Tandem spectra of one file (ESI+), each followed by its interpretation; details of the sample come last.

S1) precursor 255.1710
strong (>30%): 130.1227 [C7H16NO+] 237.1596 [C13H21N2O2+ (loss of H2O)] 255.1700 [C13H23N2O3+ precursor]
medium (5-30%): 70.0660 [C4H8N+] 97.0655 [C6H9O+] 105.1381 112.1125 [C7H14N+] 121.1009 [C9H13+] 166.1228 [C10H16NO+ (loss of C3H7NO2)] 209.1637 227.1757 [C12H23N2O2+ (loss of CO)]
weak (<5%): 79.9596 149.1551 209.0911 238.0713
Which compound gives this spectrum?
Ion C13H23N2O3+, likely [M+H]+ of C13H22N2O3; structure open. Class: Carboxylic acids and derivatives. Estimated probability 0.77. RT = 19.9 min

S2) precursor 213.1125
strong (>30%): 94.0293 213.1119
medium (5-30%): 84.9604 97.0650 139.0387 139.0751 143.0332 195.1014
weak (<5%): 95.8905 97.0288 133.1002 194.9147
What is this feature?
Tentative composition C11H17O4+. RT = 19.8 min

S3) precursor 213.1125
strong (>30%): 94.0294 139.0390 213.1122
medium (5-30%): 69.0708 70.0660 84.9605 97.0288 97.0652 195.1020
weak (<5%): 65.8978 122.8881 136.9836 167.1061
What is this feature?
The ion is C11H17O4+. A better scan would help confirm this. RT = 19.9 min

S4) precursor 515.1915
strong (>30%): 269.0895 [C13H14N2NaO3+]
medium (5-30%): 302.3589 465.8287 470.0270 470.1189 470.1853 470.2392 486.2867
weak (<5%): 51.0808 124.9701
Best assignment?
[2M+Na]+ of C13H14N2O3, probably N-Acetyltryptophan, CC(=O)NC(Cc1c[nH]c2ccccc12)C(=O)O. Class: Carboxylic acids and derivatives. Another ion of the same compound would help confirm this. Estimated probability 0.83. RT = 19.1 min

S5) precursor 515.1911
strong (>30%): 269.0896 [C13H14N2NaO3+]
medium (5-30%): 470.1002 470.1786 470.2518 470.3144 495.0832 496.1870
weak (<5%): 235.8085 302.9767 492.5394 495.6719 496.4865
Best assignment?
[2M+Na]+ of C13H14N2O3, probably N-Acetyltryptophan, CC(=O)NC(Cc1c[nH]c2ccccc12)C(=O)O. Class: Carboxylic acids and derivatives. Another ion of the same compound would help confirm this. Estimated probability 0.83. RT = 19.3 min

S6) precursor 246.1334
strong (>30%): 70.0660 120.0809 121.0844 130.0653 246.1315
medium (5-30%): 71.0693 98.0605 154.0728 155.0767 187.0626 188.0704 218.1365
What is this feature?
By mass alone: 98.0605 C5H8NO+. No confident formula. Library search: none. RT = 19.2 min

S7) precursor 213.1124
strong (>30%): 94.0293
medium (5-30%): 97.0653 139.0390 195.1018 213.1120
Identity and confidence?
The ion is C11H17O4+. A better scan would help confirm this. Some main peaks are unassigned, so the spectrum may be mixed. RT = 19.8 min

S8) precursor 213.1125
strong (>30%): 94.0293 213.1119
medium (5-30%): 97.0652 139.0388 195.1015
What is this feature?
The ion is C11H17O4+. A better scan would help confirm this. Some main peaks are unassigned, so the spectrum may be mixed. RT = 19.4 min

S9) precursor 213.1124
strong (>30%): 94.0293 139.0390 [C7H7O3+ (loss of C4H10O)] 213.1118 [C11H17O4+ precursor]
medium (5-30%): 69.0707 [C5H9+] 97.0288 [C5H5O2+] 97.0652 [C6H9O+] 139.0755 [C8H11O2+ (loss of C3H6O2)] 143.0336 [C6H7O4+ (loss of C5H10)] 169.0858 [C9H13O3+ (loss of C2H4O)] 195.1013 [C11H15O3+ (loss of H2O)]
weak (<5%): 83.0499 [C5H7O+]
Identity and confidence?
Tentative composition C11H17O4+. Estimated probability 0.51. RT = 18.9 min.
Candidates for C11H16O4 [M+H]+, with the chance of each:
- Germicidin N, CCc1c(O)cc(C(C)C(C)O)oc1=O 0.18
- Germicidin O, Cc1c(C(C)C(C)O)oc(=O)c(C)c1O 0.05
- not listed 0.77

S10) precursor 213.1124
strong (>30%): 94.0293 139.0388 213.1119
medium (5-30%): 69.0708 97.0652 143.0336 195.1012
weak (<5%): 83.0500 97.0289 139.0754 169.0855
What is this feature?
Tentative composition C11H17O4+. RT = 19.0 min

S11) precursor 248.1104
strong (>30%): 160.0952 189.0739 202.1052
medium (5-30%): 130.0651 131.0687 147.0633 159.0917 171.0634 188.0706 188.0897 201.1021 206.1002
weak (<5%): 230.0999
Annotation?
Neutral losses: C2H2O to 206.1002, CH2O2 to 202.1052, C2H4O2 to 188.0897. By mass alone: 130.0651 C9H8N+. No confident formula. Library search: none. RT = 19.4 min

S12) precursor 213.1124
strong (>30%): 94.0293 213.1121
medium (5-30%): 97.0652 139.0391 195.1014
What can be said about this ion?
Tentative composition C11H17O4+. Some main peaks are unassigned, so the spectrum may be mixed. RT = 19.8 min

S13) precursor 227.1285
strong (>30%): 83.0862 [C6H11+] 111.0809 [C7H11O+] 117.0548 [C5H9O3+]
medium (5-30%): 55.0552 [C4H7+] 62.9122 69.0707 [C5H9+] 90.9772 91.8771 99.0446 [C5H7O2+] 125.0711 209.1283 227.1259 [C12H19O4+ precursor]
What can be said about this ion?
Ion C12H19O4+, likely [M+H]+ of C12H18O4; structure open. Estimated probability 0.86. RT = 19.9 min

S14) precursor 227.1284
strong (>30%): 83.0862 [C6H11+] 111.0808 [C7H11O+] 117.0548 [C5H9O3+]
medium (5-30%): 55.0552 [C4H7+] 68.9147 69.0707 [C5H9+] 70.0659 71.9658 101.0605 [C5H9O2+] 125.0707 209.1286 227.1285 [C12H19O4+ precursor]
Identity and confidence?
Ion C12H19O4+, likely [M+H]+ of C12H18O4; structure open. Estimated probability 0.86. RT = 19.9 min

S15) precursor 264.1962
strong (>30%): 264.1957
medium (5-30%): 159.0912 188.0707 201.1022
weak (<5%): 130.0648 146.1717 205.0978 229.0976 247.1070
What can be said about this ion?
Tentative composition C16H26NO2+. RT = 19.3 min

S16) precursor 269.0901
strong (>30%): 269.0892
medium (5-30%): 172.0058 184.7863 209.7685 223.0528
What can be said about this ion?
The ion is C13H14N2NaO3+. Another ion of the same compound would help confirm this. RT = 19.1 min

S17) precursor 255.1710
strong (>30%): 130.1227 [C7H16NO+] 255.1699 [C13H23N2O3+ precursor]
medium (5-30%): 70.0659 [C4H8N+] 166.1221 [C10H16NO+ (loss of C3H7NO2)] 209.1283 [C11H17N2O2+ (loss of C2H6O)] 209.1656 [C12H21N2O+ (loss of CH2O2)] 227.1748 [C12H23N2O2+ (loss of CO)] 237.1597 [C13H21N2O2+ (loss of H2O)]
weak (<5%): 121.1012 [C9H13+] 192.0641 210.0752 238.0710
What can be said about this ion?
Ion C13H23N2O3+, likely [M+H]+ of C13H22N2O3; structure open. Class: Carboxylic acids and derivatives. Estimated probability 0.76. RT = 19.9 min

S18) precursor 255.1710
strong (>30%): 130.1227 [C7H16NO+] 237.1596 [C13H21N2O2+ (loss of H2O)] 255.1704 [C13H23N2O3+ precursor]
medium (5-30%): 50.9931 70.0659 [C4H8N+] 75.8753 166.1223 [C10H16NO+ (loss of C3H7NO2)] 209.1275 209.1644 [C12H21N2O+ (loss of CH2O2)]
Which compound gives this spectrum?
Ion C13H23N2O3+, likely [M+H]+ of C13H22N2O3; structure open. Class: Carboxylic acids and derivatives. Estimated probability 0.77. RT = 19.8 min

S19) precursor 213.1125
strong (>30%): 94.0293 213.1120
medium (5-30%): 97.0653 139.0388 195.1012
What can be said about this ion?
Tentative composition C11H17O4+. Some main peaks are unassigned, so the spectrum may be mixed. RT = 19.4 min

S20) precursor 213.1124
strong (>30%): 94.0293 139.0388 [C7H7O3+ (loss of C4H10O)] 195.1012 [C11H15O3+ (loss of H2O)] 213.1120 [C11H17O4+ precursor]
medium (5-30%): 69.0707 [C5H9+] 83.0500 [C5H7O+] 84.9605 97.0292 [C5H5O2+] 97.0652 [C6H9O+] 99.0444 [C5H7O2+] 125.0599 [C7H9O2+ (loss of C4H8O2)] 143.0331 [C6H7O4+ (loss of C5H10)]
weak (<5%): 58.0713 66.8920 70.0659 86.0970 88.0760 143.9968
What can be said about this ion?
Tentative composition C11H17O4+. Estimated probability 0.51. RT = 19.9 min.
Candidates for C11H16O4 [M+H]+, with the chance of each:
- Germicidin N, CCc1c(O)cc(C(C)C(C)O)oc1=O 0.18
- Germicidin O, Cc1c(C(C)C(C)O)oc(=O)c(C)c1O 0.05
- not listed 0.77

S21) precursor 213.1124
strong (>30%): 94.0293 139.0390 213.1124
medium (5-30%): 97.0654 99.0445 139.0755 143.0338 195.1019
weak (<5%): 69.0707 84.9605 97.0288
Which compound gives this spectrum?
Tentative composition C11H17O4+. RT = 18.9 min

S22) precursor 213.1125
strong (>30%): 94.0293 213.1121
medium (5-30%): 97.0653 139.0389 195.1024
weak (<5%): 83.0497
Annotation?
Tentative composition C11H17O4+. Some main peaks are unassigned, so the spectrum may be mixed. RT = 19.4 min

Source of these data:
Source: Streptomyces coelicolor
Acquired on: Diones UltiMate 3000
Preparation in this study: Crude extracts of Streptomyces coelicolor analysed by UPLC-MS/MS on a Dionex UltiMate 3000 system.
Title: Streptomyces data August 2019
